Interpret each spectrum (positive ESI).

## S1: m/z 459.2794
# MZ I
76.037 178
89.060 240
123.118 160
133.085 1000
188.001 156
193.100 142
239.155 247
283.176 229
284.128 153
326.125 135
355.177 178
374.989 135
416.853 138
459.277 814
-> Likely decaethylene glycol, OCCOCCOCCOCCOCCOCCOCCOCCOCCOCCO (C20H42O11, [M+H]+). It comes off at 136 s.

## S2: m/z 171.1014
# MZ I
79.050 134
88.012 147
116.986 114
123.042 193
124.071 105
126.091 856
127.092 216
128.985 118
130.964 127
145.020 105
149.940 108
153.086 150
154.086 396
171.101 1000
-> By mass alone: 126.091 C7H12NO+. It comes off at 118 s.

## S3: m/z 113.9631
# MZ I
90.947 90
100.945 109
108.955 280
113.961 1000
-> Reads as iron adduct ion (FeC2H4NO+). It comes off at 115 s.

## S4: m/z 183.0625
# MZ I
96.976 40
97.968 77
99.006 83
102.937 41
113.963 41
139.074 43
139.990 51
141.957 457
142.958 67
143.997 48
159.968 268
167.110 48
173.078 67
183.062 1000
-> Reads as inorganic or metal-containing ion. A better scan would help confirm this. It comes off at 147 s.

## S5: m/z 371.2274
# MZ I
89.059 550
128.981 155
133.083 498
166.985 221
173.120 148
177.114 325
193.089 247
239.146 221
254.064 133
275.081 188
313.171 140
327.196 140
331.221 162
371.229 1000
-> No confident match or formula. It comes off at 121 s.

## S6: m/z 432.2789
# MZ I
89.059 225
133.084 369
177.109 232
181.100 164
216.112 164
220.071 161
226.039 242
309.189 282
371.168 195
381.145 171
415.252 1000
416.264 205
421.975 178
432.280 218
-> Best ion formula, uncertain: C18H42NO10+. This spectrum alone may not be enough to confirm it. It comes off at 126 s.

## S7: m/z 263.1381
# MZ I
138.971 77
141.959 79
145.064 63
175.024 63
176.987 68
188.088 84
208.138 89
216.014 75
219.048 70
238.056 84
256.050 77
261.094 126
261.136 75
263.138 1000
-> Best ion formula, uncertain: C14H19N2O3+. A better scan would help confirm this. It comes off at 116 s.

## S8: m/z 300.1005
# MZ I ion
108.043 243 C6H6NO+ loss of C6H12N2O3S
134.060 421 C8H8NO+ loss of C4H10N2O3S
135.078 136 C7H9N3+•
150.059 136
156.006 109
162.066 126 C8H8N3O+ loss of C4H10O3S
198.023 954 C11H6N2S+•
199.032 141 C11H7N2S+ loss of CH11NO4
200.018 100
210.047 158
241.099 124 C11H17N2O2S+ loss of CHNO2
256.075 182
270.034 102
300.101 1000 C12H18N3O4S+ (precursor)
-> Best ion formula, uncertain: C12H18N3O4S+. It comes off at 104 s.

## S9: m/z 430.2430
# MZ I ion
84.079 79
105.071 41
115.037 128
123.118 161
159.064 132 C7H11O4+
176.092 79 C7H14NO4+
216.123 664 C10H18NO4+
217.125 74
242.138 57 C12H20NO4+ loss of C9H16O4
255.167 33
271.091 37
317.203 36
396.133 32
430.244 1000 C21H36NO8+ (precursor)
-> Tentatively COC(=O)CCC(=O)OCCN1C(C)(C)CC(OC(=O)CCC(=O)OC)CC1(C)C (C21H35NO8, [M+H]+). Class: Carboxylic acids and derivatives. A better scan would help confirm this. It comes off at 159 s.
Chance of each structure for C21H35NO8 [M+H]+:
- COC(=O)CCC(=O)OCCN1C(C)(C)CC(OC(=O)CCC(=O)OC)CC1(C)C 0.63
- something else 0.37

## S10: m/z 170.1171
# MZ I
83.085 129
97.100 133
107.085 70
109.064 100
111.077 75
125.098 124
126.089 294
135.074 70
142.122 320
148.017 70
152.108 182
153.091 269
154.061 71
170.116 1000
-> The ion is C9H16NO2+. It comes off at 128 s.

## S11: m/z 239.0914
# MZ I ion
123.114 47
128.063 55
133.062 51
165.052 49
166.063 47
169.122 51
175.075 47 C11H11O2+ loss of CH2O2 + H2O
179.070 986 C10H11O3+ loss of C2H4O2
180.075 72
193.085 1000 C11H13O3+ loss of CH2O2
194.084 116
221.087 47
236.076 71
239.092 898 C12H15O5+ (precursor)
-> C12H15O5+; most likely C12H14O5 as [M+H]+. No structure assigned. A better scan would help confirm this. It comes off at 156 s.
Chance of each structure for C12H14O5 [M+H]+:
- 3-carboxy-4-methyl-5-propylene-2-furanpropanoic acid, CC=Cc1oc(CCC(=O)O)c(C(=O)O)c1C 0.19
- 3,4-dimethyl-5-carboxyethyl-2-furanacrylic acid, Cc1c(C=CC(=O)O)oc(CCC(=O)O)c1C 0.04
- something else 0.77

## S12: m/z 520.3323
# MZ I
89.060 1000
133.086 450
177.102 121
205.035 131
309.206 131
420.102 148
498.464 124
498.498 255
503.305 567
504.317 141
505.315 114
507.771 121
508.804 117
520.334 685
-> Losses from the precursor: NH3 to 503.305. By mass alone: 133.086 C6H13O3+, 89.060 C4H9O2+. Possible markers: 133.086 (polyethylene glycol unit), 89.060 (polyethylene glycol unit). It comes off at 146 s.

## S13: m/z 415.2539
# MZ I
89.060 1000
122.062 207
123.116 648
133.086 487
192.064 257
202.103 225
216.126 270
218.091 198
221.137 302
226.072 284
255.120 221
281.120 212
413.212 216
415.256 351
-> By mass alone: 123.116 C9H15+. It comes off at 127 s.

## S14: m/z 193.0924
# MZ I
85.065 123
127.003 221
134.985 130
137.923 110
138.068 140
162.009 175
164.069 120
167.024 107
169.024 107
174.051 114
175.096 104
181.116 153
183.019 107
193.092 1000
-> Unassigned. It comes off at 123 s.

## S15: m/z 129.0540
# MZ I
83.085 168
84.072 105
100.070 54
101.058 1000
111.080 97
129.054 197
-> The ion is C6H9O3+. A better scan would help confirm this. It comes off at 147 s.

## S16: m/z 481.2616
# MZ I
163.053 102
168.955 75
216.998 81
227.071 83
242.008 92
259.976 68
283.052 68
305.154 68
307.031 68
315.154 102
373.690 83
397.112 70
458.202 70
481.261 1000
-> Best ion formula, uncertain: C20H42NaO11+. This ion alone may not settle the call. It comes off at 138 s.

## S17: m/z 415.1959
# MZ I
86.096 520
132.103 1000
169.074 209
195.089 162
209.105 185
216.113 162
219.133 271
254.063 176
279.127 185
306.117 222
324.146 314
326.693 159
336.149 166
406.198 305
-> By mass alone: 86.096 C5H12N+. Possible markers: 86.096 (leucine or isoleucine immonium). It comes off at 125 s.

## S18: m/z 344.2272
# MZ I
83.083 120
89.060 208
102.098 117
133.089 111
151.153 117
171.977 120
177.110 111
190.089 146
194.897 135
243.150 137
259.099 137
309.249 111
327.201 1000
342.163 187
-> Tentatively heptaethylene glycol, OCCOCCOCCOCCOCCOCCOCCO (C14H30O8, [M+NH4]+). Much of the strong signal is not assigned to this ion. It comes off at 112 s.

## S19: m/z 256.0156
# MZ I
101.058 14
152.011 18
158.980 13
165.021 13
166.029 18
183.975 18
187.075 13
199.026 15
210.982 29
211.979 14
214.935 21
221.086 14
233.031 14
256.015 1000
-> Best ion formula, uncertain: C9H8Cl2N5+. It comes off at 131 s.

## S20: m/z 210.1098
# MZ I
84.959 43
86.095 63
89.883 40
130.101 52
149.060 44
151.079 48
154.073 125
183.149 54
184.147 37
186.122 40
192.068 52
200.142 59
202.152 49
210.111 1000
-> Best ion formula, uncertain: C9H17NNaO3+. A better scan would help confirm this. It comes off at 127 s.

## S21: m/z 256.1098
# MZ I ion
129.029 42
131.077 45
135.120 40
139.027 45
166.041 116 C9H9ClN+ loss of C4H10O2
167.051 133
169.047 64
184.046 35
237.080 35
237.108 39
238.098 1000 C13H17ClNO+ loss of H2O
239.099 141
240.098 195
256.111 65 C13H19ClNO2+ (precursor)
-> Tentatively Radafaxine, CC1NC(C)(C)COC1(O)c1cccc(Cl)c1 (C13H18ClNO2, [M+H]+). A better scan would help confirm this. It comes off at 139 s.
Chance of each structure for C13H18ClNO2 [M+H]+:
- Radafaxine, CC1NC(C)(C)COC1(O)c1cccc(Cl)c1 0.52
- hydroxybupropion, CC(NC(C)(C)CO)C(=O)c1cccc(Cl)c1 0.24
- 2-(4-chlorophenyl)-3,5,5-trimethylmorpholin-2-ol, CC1NC(C)(C)COC1(O)c1ccc(Cl)cc1 0.04
- something else 0.20

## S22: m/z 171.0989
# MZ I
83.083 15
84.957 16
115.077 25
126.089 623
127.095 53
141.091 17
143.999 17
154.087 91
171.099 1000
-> The ion is C7H16NaO3+. This ion alone may not settle the call. It comes off at 110 s.

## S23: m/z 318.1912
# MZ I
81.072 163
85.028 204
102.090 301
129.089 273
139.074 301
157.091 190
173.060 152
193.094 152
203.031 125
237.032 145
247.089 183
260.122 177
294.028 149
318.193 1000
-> By mass alone: 85.028 C4H5O2+. It comes off at 113 s.

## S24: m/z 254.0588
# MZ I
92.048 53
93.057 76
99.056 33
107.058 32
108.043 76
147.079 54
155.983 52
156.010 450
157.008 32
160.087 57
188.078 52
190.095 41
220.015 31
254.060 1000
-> The ion is C10H12N3O3S+. A better scan would help confirm this. It comes off at 149 s.

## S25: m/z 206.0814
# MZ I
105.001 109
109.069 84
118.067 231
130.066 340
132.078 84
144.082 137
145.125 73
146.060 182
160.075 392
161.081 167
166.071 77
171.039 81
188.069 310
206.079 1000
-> Likely Indolelactic acid, O=C(O)C(O)Cc1c[nH]c2ccccc12 or a close isomer (C11H11NO3, [M+H]+). It comes off at 144 s.

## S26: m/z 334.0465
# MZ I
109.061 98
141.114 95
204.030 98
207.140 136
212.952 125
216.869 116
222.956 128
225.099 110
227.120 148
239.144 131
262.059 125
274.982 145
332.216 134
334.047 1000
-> The ion is C12H13N3NaO5S+. This ion alone may not settle the call. It comes off at 124 s.

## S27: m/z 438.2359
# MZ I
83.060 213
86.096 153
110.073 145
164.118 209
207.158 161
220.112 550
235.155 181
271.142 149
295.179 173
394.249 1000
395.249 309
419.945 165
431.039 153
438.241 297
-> By mass alone: 86.096 C5H12N+, 83.060 C4H7N2+. Possible markers: 86.096 (leucine or isoleucine immonium). It comes off at 130 s.

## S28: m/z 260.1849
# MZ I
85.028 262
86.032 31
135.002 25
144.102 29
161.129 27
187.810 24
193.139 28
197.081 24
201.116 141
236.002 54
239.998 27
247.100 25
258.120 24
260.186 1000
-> The ion is C13H26NO4+. It comes off at 140 s.

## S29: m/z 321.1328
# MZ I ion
139.117 31
159.045 122
175.116 34
177.054 135 C10H9O3+ loss of C7H12O3
195.073 37
207.064 1000 C11H11O4+ loss of C6H10O2
208.067 110
219.058 34
255.101 47 C16H15O3+ loss of CH6O3
275.126 171 C16H19O4+ loss of CH2O2
283.085 37
301.108 115
303.124 334
321.133 487 C17H21O6+ (precursor)
-> Likely mycophenolic acid, COc1c(C)c2c(c(O)c1CC=C(C)CCC(=O)O)C(=O)OC2 or a close isomer (C17H20O6, [M+H]+). A better scan would help confirm this. It comes off at 159 s.
Chance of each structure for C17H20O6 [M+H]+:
- mycophenolic acid, COc1c(C)c2c(c(O)c1CC=C(C)CCC(=O)O)C(=O)OC2 0.24
- COc1c(C)c2c(c(O)c1CCC(C)=CCC(=O)O)C(=O)OC2 0.12
- COc1c(C)c2c(c(O)c1CCC1(C)CCC(=O)O1)C(=O)OC2 0.10
- COc1c(C)c2c(c(O)c1CCC=CCCC(=O)O)C(=O)OC2 0.09
- COc1c(C)c2c(c(O)c1CC=C(C)CCC(=O)O)CC(=O)O2 0.09
- something else 0.36

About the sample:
Organism: Homo sapiens
MS platform: maXis 4G
Preparation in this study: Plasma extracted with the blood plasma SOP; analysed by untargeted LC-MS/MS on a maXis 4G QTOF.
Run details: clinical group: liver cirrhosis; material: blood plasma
Dataset: Nobel twin study blood plasma
Accession: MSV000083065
